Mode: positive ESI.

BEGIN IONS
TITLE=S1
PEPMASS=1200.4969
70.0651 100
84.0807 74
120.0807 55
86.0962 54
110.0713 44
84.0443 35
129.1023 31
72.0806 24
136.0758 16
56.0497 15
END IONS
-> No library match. Formula: undetermined. By mass alone: 136.0758 C8H10NO+, 129.1023 C6H13N2O+, 120.0807 C8H10N+, 110.0713 C5H8N3+, 86.0962 C5H12N+, 84.0807 C5H10N+, 84.0443 C4H6NO+, 72.0806 C4H10N+, 70.0651 C4H8N+, 56.0497 C3H6N+. RT = 295 s

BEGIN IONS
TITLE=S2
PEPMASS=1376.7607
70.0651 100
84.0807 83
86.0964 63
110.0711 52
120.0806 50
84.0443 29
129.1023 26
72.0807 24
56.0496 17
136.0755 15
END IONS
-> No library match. Formula: undetermined. By mass alone: 136.0755 C8H10NO+, 129.1023 C6H13N2O+, 120.0806 C8H10N+, 110.0711 C5H8N3+, 86.0964 C5H12N+, 84.0807 C5H10N+, 84.0443 C4H6NO+, 72.0807 C4H10N+, 70.0651 C4H8N+, 56.0496 C3H6N+. RT = 295 s

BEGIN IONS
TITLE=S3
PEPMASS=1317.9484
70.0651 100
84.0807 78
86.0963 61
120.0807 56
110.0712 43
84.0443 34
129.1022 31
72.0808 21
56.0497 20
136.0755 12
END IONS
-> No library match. Formula: undetermined. By mass alone: 136.0755 C8H10NO+, 129.1022 C6H13N2O+, 120.0807 C8H10N+, 110.0712 C5H8N3+, 86.0963 C5H12N+, 84.0807 C5H10N+, 84.0443 C4H6NO+, 72.0808 C4H10N+, 70.0651 C4H8N+, 56.0497 C3H6N+. RT = 295 s

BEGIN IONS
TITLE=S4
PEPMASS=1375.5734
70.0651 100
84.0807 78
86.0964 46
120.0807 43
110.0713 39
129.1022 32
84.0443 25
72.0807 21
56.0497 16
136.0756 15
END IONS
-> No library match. Formula: undetermined. By mass alone: 136.0756 C8H10NO+, 129.1022 C6H13N2O+, 120.0807 C8H10N+, 110.0713 C5H8N3+, 86.0964 C5H12N+, 84.0807 C5H10N+, 84.0443 C4H6NO+, 72.0807 C4H10N+, 70.0651 C4H8N+, 56.0497 C3H6N+. RT = 296 s

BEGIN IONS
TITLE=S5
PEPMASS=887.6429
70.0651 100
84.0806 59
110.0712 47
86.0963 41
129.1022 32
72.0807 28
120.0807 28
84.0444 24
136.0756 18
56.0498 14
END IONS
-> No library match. Formula: undetermined. By mass alone: 136.0756 C8H10NO+, 129.1022 C6H13N2O+, 120.0807 C8H10N+, 110.0712 C5H8N3+, 86.0963 C5H12N+, 84.0806 C5H10N+, 84.0444 C4H6NO+, 72.0807 C4H10N+, 70.0651 C4H8N+, 56.0498 C3H6N+. RT = 296 s

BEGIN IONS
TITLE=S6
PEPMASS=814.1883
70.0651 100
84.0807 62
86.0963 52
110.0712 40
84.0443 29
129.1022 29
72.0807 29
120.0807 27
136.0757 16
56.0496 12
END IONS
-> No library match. Formula: undetermined. By mass alone: 136.0757 C8H10NO+, 129.1022 C6H13N2O+, 120.0807 C8H10N+, 110.0712 C5H8N3+, 86.0963 C5H12N+, 84.0807 C5H10N+, 84.0443 C4H6NO+, 72.0807 C4H10N+, 70.0651 C4H8N+, 56.0496 C3H6N+. RT = 296 s

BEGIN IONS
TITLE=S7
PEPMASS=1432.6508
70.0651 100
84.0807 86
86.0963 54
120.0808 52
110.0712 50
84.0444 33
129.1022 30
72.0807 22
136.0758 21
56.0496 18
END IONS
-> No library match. Formula: undetermined. By mass alone: 136.0758 C8H10NO+, 129.1022 C6H13N2O+, 120.0808 C8H10N+, 110.0712 C5H8N3+, 86.0963 C5H12N+, 84.0807 C5H10N+, 84.0444 C4H6NO+, 72.0807 C4H10N+, 70.0651 C4H8N+, 56.0496 C3H6N+. RT = 297 s

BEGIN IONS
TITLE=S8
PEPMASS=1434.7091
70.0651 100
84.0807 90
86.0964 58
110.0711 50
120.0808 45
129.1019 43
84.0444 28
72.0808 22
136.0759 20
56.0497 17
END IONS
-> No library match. Formula: undetermined. By mass alone: 136.0759 C8H10NO+, 129.1019 C6H13N2O+, 120.0808 C8H10N+, 110.0711 C5H8N3+, 86.0964 C5H12N+, 84.0807 C5H10N+, 84.0444 C4H6NO+, 72.0808 C4H10N+, 70.0651 C4H8N+, 56.0497 C3H6N+. RT = 297 s

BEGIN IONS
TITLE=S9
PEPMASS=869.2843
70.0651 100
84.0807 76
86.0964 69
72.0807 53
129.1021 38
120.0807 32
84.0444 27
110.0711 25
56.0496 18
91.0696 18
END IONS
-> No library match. Formula: undetermined. By mass alone: 129.1021 C6H13N2O+, 120.0807 C8H10N+, 110.0711 C5H8N3+, 86.0964 C5H12N+, 84.0807 C5H10N+, 84.0444 C4H6NO+, 72.0807 C4H10N+, 70.0651 C4H8N+, 56.0496 C3H6N+. RT = 297 s

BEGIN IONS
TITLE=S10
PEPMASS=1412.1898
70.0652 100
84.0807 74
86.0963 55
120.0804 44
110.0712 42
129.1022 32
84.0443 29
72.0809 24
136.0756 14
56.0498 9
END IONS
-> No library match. Formula: undetermined. By mass alone: 136.0756 C8H10NO+, 129.1022 C6H13N2O+, 120.0804 C8H10N+, 110.0712 C5H8N3+, 86.0963 C5H12N+, 84.0807 C5H10N+, 84.0443 C4H6NO+, 72.0809 C4H10N+, 70.0652 C4H8N+, 56.0498 C3H6N+. RT = 297 s

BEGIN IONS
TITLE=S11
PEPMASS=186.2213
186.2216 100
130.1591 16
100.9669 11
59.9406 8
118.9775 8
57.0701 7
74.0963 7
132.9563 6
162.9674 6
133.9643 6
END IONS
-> Ion formula C12H28N+; adduct and structure open. RT = 298 s

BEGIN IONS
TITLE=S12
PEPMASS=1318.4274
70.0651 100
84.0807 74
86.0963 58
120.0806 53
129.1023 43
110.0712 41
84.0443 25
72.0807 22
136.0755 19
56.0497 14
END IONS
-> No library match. Formula: undetermined. By mass alone: 136.0755 C8H10NO+, 129.1023 C6H13N2O+, 120.0806 C8H10N+, 110.0712 C5H8N3+, 86.0963 C5H12N+, 84.0807 C5H10N+, 84.0443 C4H6NO+, 72.0807 C4H10N+, 70.0651 C4H8N+, 56.0497 C3H6N+. RT = 298 s

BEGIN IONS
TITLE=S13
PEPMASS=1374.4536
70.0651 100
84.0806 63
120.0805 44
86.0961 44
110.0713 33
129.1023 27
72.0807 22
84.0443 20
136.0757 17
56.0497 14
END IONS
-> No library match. Formula: undetermined. By mass alone: 136.0757 C8H10NO+, 129.1023 C6H13N2O+, 120.0805 C8H10N+, 110.0713 C5H8N3+, 86.0961 C5H12N+, 84.0806 C5H10N+, 84.0443 C4H6NO+, 72.0807 C4H10N+, 70.0651 C4H8N+, 56.0497 C3H6N+. RT = 298 s

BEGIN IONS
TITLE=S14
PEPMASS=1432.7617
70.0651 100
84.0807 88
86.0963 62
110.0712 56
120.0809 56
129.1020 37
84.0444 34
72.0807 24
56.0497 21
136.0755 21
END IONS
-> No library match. Formula: undetermined. By mass alone: 136.0755 C8H10NO+, 129.1020 C6H13N2O+, 120.0809 C8H10N+, 110.0712 C5H8N3+, 86.0963 C5H12N+, 84.0807 C5H10N+, 84.0444 C4H6NO+, 72.0807 C4H10N+, 70.0651 C4H8N+, 56.0497 C3H6N+. RT = 299 s

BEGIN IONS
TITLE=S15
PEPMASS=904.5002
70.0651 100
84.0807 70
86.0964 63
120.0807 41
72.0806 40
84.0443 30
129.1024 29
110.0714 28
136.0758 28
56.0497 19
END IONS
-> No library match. Formula: undetermined. By mass alone: 136.0758 C8H10NO+, 129.1024 C6H13N2O+, 120.0807 C8H10N+, 110.0714 C5H8N3+, 86.0964 C5H12N+, 84.0807 C5H10N+, 84.0443 C4H6NO+, 72.0806 C4H10N+, 70.0651 C4H8N+, 56.0497 C3H6N+. RT = 299 s

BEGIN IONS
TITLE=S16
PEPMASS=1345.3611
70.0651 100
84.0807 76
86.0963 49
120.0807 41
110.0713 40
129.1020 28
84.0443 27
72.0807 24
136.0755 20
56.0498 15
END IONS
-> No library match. Formula: undetermined. By mass alone: 136.0755 C8H10NO+, 129.1020 C6H13N2O+, 120.0807 C8H10N+, 110.0713 C5H8N3+, 86.0963 C5H12N+, 84.0807 C5H10N+, 84.0443 C4H6NO+, 72.0807 C4H10N+, 70.0651 C4H8N+, 56.0498 C3H6N+. RT = 299 s

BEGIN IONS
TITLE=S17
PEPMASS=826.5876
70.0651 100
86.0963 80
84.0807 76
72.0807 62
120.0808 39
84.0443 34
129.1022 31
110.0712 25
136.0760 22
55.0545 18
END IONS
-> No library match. Formula: undetermined. By mass alone: 136.0760 C8H10NO+, 129.1022 C6H13N2O+, 120.0808 C8H10N+, 110.0712 C5H8N3+, 86.0963 C5H12N+, 84.0807 C5H10N+, 84.0443 C4H6NO+, 72.0807 C4H10N+, 70.0651 C4H8N+, 55.0545 C4H7+. RT = 299 s

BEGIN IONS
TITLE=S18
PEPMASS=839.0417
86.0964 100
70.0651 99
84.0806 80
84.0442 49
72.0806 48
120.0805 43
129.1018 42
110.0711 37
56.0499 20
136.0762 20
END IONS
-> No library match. Formula: undetermined. By mass alone: 129.1018 C6H13N2O+, 120.0805 C8H10N+, 110.0711 C5H8N3+, 86.0964 C5H12N+, 84.0806 C5H10N+, 84.0442 C4H6NO+, 72.0806 C4H10N+, 70.0651 C4H8N+, 56.0499 C3H6N+. RT = 300 s

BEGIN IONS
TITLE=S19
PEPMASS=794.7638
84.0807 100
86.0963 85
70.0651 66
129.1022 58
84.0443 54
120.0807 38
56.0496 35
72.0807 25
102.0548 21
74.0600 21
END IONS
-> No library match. Formula: undetermined. By mass alone: 129.1022 C6H13N2O+, 120.0807 C8H10N+, 102.0548 C4H8NO2+, 86.0963 C5H12N+, 84.0807 C5H10N+, 84.0443 C4H6NO+, 74.0600 C3H8NO+, 72.0807 C4H10N+, 70.0651 C4H8N+, 56.0496 C3H6N+. RT = 300 s

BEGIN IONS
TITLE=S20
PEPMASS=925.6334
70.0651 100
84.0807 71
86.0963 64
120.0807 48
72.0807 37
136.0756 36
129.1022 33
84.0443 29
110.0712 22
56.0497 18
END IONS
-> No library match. Formula: undetermined. By mass alone: 136.0756 C8H10NO+, 129.1022 C6H13N2O+, 120.0807 C8H10N+, 110.0712 C5H8N3+, 86.0963 C5H12N+, 84.0807 C5H10N+, 84.0443 C4H6NO+, 72.0807 C4H10N+, 70.0651 C4H8N+, 56.0497 C3H6N+. RT = 301 s

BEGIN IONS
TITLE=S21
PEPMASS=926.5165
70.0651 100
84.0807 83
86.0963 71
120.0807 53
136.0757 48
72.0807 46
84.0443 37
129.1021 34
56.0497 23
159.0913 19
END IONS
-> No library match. Formula: undetermined. By mass alone: 159.0913 C10H11N2+, 136.0757 C8H10NO+, 129.1021 C6H13N2O+, 120.0807 C8H10N+, 86.0963 C5H12N+, 84.0807 C5H10N+, 84.0443 C4H6NO+, 72.0807 C4H10N+, 70.0651 C4H8N+, 56.0497 C3H6N+. RT = 301 s

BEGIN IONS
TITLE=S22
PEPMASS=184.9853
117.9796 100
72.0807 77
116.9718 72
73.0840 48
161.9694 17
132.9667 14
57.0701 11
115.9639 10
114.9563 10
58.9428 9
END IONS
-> Likely inorganic or metal-containing ion. Estimated probability 0.80. RT = 301 s

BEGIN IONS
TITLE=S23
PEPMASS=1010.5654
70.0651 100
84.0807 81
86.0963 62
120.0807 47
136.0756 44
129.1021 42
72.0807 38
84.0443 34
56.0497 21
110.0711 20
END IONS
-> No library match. Formula: undetermined. By mass alone: 136.0756 C8H10NO+, 129.1021 C6H13N2O+, 120.0807 C8H10N+, 110.0711 C5H8N3+, 86.0963 C5H12N+, 84.0807 C5H10N+, 84.0443 C4H6NO+, 72.0807 C4H10N+, 70.0651 C4H8N+, 56.0497 C3H6N+. RT = 301 s

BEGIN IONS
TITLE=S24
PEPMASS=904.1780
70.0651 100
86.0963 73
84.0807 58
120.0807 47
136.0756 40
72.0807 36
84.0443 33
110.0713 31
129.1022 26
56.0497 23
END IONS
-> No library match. Formula: undetermined. By mass alone: 136.0756 C8H10NO+, 129.1022 C6H13N2O+, 120.0807 C8H10N+, 110.0713 C5H8N3+, 86.0963 C5H12N+, 84.0807 C5H10N+, 84.0443 C4H6NO+, 72.0807 C4H10N+, 70.0651 C4H8N+, 56.0497 C3H6N+. RT = 302 s

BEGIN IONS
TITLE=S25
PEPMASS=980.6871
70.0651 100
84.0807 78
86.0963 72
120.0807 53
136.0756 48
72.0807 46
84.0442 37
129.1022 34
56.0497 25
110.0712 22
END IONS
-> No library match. Formula: undetermined. By mass alone: 136.0756 C8H10NO+, 129.1022 C6H13N2O+, 120.0807 C8H10N+, 110.0712 C5H8N3+, 86.0963 C5H12N+, 84.0807 C5H10N+, 84.0442 C4H6NO+, 72.0807 C4H10N+, 70.0651 C4H8N+, 56.0497 C3H6N+. RT = 303 s

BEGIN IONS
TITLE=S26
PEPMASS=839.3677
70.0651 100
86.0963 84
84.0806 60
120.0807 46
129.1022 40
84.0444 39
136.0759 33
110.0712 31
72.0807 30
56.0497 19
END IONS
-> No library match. Formula: undetermined. By mass alone: 136.0759 C8H10NO+, 129.1022 C6H13N2O+, 120.0807 C8H10N+, 110.0712 C5H8N3+, 86.0963 C5H12N+, 84.0806 C5H10N+, 84.0444 C4H6NO+, 72.0807 C4H10N+, 70.0651 C4H8N+, 56.0497 C3H6N+. RT = 303 s

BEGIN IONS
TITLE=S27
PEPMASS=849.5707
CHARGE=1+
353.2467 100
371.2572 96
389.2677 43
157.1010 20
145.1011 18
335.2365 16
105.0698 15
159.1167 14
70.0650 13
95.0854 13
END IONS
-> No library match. Formula: undetermined. By mass alone: 159.1167 C12H15+, 157.1010 C12H13+, 145.1011 C11H13+, 105.0698 C8H9+, 95.0854 C7H11+, 70.0650 C4H8N+. RT = 304 s

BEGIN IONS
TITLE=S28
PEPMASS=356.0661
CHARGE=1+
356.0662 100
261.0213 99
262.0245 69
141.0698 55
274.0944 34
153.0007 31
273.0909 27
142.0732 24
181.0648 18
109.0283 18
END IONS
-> Probably not a sample metabolite as such: calcium adduct ion, CaC10H21N2O7Cl+. Estimated probability 0.51. RT = 305 s

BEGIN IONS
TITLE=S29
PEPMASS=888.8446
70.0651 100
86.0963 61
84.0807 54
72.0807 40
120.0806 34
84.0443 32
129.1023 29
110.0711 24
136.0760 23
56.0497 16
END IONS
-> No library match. Formula: undetermined. By mass alone: 136.0760 C8H10NO+, 129.1023 C6H13N2O+, 120.0806 C8H10N+, 110.0711 C5H8N3+, 86.0963 C5H12N+, 84.0807 C5H10N+, 84.0443 C4H6NO+, 72.0807 C4H10N+, 70.0651 C4H8N+, 56.0497 C3H6N+. RT = 305 s

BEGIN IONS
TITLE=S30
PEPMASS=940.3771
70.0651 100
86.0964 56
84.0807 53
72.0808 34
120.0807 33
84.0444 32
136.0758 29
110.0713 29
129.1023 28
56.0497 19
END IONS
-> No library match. Formula: undetermined. By mass alone: 136.0758 C8H10NO+, 129.1023 C6H13N2O+, 120.0807 C8H10N+, 110.0713 C5H8N3+, 86.0964 C5H12N+, 84.0807 C5H10N+, 84.0444 C4H6NO+, 72.0808 C4H10N+, 70.0651 C4H8N+, 56.0497 C3H6N+. RT = 307 s

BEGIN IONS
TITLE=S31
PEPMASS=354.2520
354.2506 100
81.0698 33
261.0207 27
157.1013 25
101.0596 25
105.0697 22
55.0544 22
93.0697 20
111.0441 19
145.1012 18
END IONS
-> Best ion formula, uncertain: C24H33O2+. What was isolated is the M+1 isotope of that ion. Estimated probability 0.54. RT = 309 s

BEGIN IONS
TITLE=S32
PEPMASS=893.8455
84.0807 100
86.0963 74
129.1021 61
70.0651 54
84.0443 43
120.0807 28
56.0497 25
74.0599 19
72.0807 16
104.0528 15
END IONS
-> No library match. Formula: undetermined. By mass alone: 129.1021 C6H13N2O+, 120.0807 C8H10N+, 86.0963 C5H12N+, 84.0807 C5H10N+, 84.0443 C4H6NO+, 74.0599 C3H8NO+, 72.0807 C4H10N+, 70.0651 C4H8N+, 56.0497 C3H6N+. RT = 310 s

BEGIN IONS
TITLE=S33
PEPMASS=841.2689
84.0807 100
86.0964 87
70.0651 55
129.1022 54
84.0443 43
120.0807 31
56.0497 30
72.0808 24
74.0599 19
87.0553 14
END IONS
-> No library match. Formula: undetermined. By mass alone: 129.1022 C6H13N2O+, 120.0807 C8H10N+, 87.0553 C3H7N2O+, 86.0964 C5H12N+, 84.0807 C5H10N+, 84.0443 C4H6NO+, 74.0599 C3H8NO+, 72.0808 C4H10N+, 70.0651 C4H8N+, 56.0497 C3H6N+. RT = 311 s

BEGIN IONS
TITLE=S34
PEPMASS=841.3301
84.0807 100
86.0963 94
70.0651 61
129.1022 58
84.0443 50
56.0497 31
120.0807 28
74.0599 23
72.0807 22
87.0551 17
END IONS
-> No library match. Formula: undetermined. By mass alone: 129.1022 C6H13N2O+, 120.0807 C8H10N+, 87.0551 C3H7N2O+, 86.0963 C5H12N+, 84.0807 C5H10N+, 84.0443 C4H6NO+, 74.0599 C3H8NO+, 72.0807 C4H10N+, 70.0651 C4H8N+, 56.0497 C3H6N+. RT = 312 s

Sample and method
Sample origin: Mus musculus
Acquired on: Q Exactive
Extract: 70% methanol
Material: gallbladder
Title: BAAT knockout mouse metabolome
Keywords: Mouse, bile acid, BAAT
Accession: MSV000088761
